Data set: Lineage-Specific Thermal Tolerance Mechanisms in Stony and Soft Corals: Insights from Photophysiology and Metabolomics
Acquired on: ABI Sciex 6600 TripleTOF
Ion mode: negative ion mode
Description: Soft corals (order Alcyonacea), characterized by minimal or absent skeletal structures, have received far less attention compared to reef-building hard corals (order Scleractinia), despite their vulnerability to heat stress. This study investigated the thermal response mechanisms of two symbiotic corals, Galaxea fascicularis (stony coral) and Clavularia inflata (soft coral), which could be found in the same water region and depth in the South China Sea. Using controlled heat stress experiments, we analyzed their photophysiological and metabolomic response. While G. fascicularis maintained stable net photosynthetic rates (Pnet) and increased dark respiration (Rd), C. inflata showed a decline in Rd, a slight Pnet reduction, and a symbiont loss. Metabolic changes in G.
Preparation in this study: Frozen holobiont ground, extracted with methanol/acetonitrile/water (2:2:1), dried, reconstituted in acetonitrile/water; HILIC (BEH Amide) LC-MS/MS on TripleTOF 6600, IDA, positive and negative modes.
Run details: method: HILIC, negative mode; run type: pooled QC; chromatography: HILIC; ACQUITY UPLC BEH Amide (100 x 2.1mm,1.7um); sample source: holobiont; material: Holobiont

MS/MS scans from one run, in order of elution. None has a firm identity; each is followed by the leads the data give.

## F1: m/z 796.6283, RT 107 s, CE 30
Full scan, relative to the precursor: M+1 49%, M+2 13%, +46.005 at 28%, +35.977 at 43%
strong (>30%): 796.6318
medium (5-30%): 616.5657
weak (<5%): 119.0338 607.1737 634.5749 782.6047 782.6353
Likely formula C46H87NO9 ([M-H]-, ion C46H86NO9-). Likely class: Sphingolipids.
Peak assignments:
- 119.0338: C4H7O4-
- 616.5657: C40H74NO3- (C6H12O6 lost)
- 634.5749: C40H76NO4- (C6H10O5 lost)
- 796.6318: precursor

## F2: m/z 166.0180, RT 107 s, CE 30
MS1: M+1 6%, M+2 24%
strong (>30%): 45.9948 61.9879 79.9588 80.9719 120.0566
The ion is C4H8NO4S-. A better scan would help confirm this.

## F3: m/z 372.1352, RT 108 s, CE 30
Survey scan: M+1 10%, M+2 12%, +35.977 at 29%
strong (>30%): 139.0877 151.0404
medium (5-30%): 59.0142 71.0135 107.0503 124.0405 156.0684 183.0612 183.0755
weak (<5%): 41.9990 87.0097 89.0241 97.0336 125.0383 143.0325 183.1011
Fragments with one fitting formula: 71.0135 C3H3O2-, 59.0142 C2H3O2-. Formula candidates: C19H19FN3O4- (score 0.12, explains 95%).
